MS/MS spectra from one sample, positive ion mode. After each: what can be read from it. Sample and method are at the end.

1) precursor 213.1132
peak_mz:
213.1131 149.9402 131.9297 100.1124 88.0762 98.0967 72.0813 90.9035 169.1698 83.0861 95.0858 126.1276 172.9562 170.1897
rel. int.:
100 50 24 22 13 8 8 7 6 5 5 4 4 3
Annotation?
Reads as inorganic or metal-containing ion. A better scan would help confirm this. Confidence 0.78. tR 7.0 min.

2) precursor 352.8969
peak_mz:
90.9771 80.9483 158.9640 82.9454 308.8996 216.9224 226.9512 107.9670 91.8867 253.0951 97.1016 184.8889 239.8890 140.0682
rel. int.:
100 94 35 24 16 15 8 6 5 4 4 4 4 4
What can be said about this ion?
Reads as inorganic or metal-containing ion. Confidence 0.80. tR 7.0 min.

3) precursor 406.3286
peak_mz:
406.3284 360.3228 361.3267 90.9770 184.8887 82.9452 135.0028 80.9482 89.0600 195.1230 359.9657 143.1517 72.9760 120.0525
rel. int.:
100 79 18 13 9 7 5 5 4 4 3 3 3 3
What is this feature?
Composition C23H45NNaO3+; not identified further. This ion alone may not settle the call. tR 7.0 min.

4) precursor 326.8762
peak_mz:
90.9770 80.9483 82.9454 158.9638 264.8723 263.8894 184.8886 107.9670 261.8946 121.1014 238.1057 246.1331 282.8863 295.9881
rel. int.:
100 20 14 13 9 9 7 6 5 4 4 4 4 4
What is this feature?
Reads as inorganic or metal-containing ion. Confidence 0.80. tR 7.0 min.

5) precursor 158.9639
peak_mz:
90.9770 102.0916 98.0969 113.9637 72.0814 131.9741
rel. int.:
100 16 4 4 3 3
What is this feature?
Reads as inorganic or metal-containing ion. Confidence 0.80. tR 7.0 min.

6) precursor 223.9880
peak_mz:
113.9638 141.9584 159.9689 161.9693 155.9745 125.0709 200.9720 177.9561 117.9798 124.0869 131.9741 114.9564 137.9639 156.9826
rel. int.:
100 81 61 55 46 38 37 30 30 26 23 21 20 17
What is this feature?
Reads as inorganic or metal-containing ion. Confidence 0.80. tR 7.0 min.

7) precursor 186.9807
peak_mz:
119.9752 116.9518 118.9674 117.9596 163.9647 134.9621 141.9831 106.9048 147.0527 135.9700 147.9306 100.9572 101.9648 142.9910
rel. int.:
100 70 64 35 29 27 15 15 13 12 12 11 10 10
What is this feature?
Reads as inorganic or metal-containing ion. Confidence 0.80. tR 7.0 min.

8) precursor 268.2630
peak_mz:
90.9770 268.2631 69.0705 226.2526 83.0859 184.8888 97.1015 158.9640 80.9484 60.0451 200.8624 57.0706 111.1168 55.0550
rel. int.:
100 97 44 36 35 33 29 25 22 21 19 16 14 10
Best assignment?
Ion formula probably C17H34NO+. Confidence 0.80. tR 7.0 min.
Peaks:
268.2631: precursor
226.2526: C15H32N+ loss of C2H2O
111.1168: C8H15+
97.1015: C7H13+
83.0859: C6H11+
69.0705: C5H9+
60.0451: C2H6NO+
57.0706: C4H9+
55.0550: C4H7+
Structure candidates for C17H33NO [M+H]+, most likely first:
N-[(E)-pentadec-2-enyl]acetamide, CCCCCCCCCCCCC=CCNC(C)=O: 0.37
none of these: 0.63

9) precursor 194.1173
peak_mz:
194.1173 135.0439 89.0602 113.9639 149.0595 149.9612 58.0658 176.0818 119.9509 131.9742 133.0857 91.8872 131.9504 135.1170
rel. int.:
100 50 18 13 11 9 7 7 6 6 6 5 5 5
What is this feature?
Likely formula C11H15NO2 ([M+H]+, ion C11H16NO2+). A better scan would help confirm this. Confidence 0.90. tR 7.1 min.
Peaks:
194.1173: precursor
149.0595: C9H9O2+ loss of C2H7N
135.1170: C10H15+ loss of CHNO2
135.0439: C8H7O2+ loss of C3H9N
58.0658: C3H8N+

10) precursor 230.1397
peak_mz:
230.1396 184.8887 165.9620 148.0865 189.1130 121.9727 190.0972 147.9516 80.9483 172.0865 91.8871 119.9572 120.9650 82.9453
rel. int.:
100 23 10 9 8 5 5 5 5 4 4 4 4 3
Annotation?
Ion formula probably C12H16N5+. This spectrum alone may not be enough to confirm it. tR 7.1 min.

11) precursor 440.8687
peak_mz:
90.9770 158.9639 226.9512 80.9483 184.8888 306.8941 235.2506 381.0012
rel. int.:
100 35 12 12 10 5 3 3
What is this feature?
Reads as inorganic or metal-containing ion. Confidence 0.80. tR 7.1 min.

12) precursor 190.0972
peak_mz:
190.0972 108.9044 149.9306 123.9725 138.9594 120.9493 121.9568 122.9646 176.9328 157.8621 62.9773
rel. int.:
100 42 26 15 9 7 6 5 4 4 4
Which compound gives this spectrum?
Reads as inorganic or metal-containing ion. A better scan would help confirm this. Confidence 0.78. tR 7.1 min.

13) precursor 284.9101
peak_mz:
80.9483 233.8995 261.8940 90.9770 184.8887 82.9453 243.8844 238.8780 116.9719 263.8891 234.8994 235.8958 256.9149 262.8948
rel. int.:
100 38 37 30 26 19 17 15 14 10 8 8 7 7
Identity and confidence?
Reads as inorganic or metal-containing ion. Confidence 0.80. tR 7.1 min.

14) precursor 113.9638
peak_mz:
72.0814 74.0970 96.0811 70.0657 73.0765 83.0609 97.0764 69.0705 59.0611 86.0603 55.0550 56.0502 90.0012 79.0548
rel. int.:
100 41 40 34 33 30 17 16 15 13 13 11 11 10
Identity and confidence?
No formula scored well. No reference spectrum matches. tR 7.2 min.

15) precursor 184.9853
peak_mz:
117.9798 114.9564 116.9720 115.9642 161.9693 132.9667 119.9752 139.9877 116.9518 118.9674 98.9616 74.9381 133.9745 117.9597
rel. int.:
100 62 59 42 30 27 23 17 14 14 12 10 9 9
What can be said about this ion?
Reads as inorganic or metal-containing ion. Confidence 0.80. tR 7.2 min.

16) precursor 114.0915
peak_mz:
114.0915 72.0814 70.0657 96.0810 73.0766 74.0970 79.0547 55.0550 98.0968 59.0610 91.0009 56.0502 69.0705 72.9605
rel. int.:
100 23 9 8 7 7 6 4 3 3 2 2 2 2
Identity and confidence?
Likely formula C6H11NO ([M+H]+, ion C6H12NO+). Confidence 0.83. tR 7.3 min.
Peaks:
114.0915: precursor
96.0810: C6H10N+ loss of H2O
79.0547: C6H7+ loss of H2O + NH3
72.0814: C4H10N+ loss of C2H2O
70.0657: C4H8N+ loss of C2H4O
69.0705: C5H9+ loss of CH3NO
56.0502: C3H6N+ loss of C3H6O
55.0550: C4H7+ loss of C2H5NO

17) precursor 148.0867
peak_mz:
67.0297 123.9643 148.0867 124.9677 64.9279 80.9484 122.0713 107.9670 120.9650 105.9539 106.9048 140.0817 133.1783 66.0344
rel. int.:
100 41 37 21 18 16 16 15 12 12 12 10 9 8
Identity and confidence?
Ion formula probably C8H10N3+. tR 7.3 min.

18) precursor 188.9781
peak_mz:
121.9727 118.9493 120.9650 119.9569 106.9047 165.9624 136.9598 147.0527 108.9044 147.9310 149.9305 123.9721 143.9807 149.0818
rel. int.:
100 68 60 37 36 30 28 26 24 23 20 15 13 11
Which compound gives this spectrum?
Reads as inorganic or metal-containing ion. Confidence 0.65. tR 7.3 min.

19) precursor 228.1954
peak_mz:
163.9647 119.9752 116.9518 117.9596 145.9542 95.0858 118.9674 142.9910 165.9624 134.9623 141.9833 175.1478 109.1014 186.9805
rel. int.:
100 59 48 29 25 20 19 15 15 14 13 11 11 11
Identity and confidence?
Ion formula probably C13H26NO2+. Much of the strong signal is not assigned to this ion. tR 7.3 min.

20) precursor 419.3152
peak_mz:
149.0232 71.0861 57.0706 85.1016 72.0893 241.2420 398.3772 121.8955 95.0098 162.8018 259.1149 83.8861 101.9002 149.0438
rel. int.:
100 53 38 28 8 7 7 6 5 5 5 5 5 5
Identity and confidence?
Small ions: 149.0232 C8H5O3+, 85.1016 C6H13+. Possible markers: 149.0232 (phthalate). No formula scored well. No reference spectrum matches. tR 7.3 min.

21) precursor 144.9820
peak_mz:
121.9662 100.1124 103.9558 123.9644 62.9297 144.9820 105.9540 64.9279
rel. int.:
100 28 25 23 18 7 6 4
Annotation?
Reads as inorganic or metal-containing ion. Confidence 0.80. tR 7.3 min.

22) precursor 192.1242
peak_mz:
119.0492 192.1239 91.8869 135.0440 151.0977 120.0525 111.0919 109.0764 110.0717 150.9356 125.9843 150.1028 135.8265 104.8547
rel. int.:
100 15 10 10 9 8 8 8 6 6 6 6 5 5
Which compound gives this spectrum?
Ion formula probably C9H14N5+. A better scan would help confirm this. tR 7.4 min.

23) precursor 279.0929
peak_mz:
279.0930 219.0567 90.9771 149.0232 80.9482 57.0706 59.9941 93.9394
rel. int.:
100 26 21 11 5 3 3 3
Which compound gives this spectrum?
Ion formula probably C18H16OP+. tR 7.4 min.

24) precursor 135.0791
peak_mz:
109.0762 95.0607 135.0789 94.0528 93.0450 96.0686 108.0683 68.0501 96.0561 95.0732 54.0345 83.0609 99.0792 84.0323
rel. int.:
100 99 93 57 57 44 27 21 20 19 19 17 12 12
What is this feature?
Neutral losses: HCN to 108.0683. Small ions: 96.0561 C4H6N3+, 95.0607 C5H7N2+, 93.0450 C5H5N2+, 83.0609 C4H7N2+. No formula scored well. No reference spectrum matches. tR 7.4 min.

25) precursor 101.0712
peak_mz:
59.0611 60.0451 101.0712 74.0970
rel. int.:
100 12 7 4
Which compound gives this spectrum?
Likely formula C4H8N2O ([M+H]+, ion C4H9N2O+). Confidence 0.78. tR 7.4 min.
Peaks:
101.0712: precursor
60.0451: C2H6NO+ loss of C2H3N
59.0611: C2H7N2+ loss of C2H2O
Structure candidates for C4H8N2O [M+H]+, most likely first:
N-(1-aminoethenyl)acetamide, C=C(N)NC(C)=O: 0.19
N-(methyliminomethyl)acetamide, CN=CNC(C)=O: 0.07
none of these: 0.74

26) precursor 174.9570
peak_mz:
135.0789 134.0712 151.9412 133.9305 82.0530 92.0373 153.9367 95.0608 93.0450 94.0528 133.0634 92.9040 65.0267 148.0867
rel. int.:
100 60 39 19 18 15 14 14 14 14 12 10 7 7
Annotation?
Reads as inorganic or metal-containing ion. A better scan would help confirm this. Confidence 0.78. tR 7.4 min.

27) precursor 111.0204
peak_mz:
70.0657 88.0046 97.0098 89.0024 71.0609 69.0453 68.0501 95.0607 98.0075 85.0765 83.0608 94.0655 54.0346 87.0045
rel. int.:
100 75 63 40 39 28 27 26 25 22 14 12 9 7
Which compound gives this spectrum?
No formula scored well. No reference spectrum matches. tR 7.4 min.

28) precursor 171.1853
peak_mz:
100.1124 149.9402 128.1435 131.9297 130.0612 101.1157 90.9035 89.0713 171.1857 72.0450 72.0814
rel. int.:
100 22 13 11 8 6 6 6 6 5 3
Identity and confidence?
Likely formula C10H22N2 ([M+H]+, ion C10H23N2+). Confidence 0.90. tR 7.4 min.
Peaks:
171.1857: precursor
128.1435: C8H18N+ loss of C2H5N
100.1124: C6H14N+ loss of C4H9N

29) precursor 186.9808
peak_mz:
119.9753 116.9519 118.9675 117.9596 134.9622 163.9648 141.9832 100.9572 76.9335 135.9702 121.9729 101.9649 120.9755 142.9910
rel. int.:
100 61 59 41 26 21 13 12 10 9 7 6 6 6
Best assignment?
Reads as inorganic or metal-containing ion. Confidence 0.80. tR 7.4 min.

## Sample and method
Organism or sample type: Homo sapiens
Instrument: Q Exactive
Sample: material: blood plasma
Data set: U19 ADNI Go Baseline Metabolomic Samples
Keywords: plasma
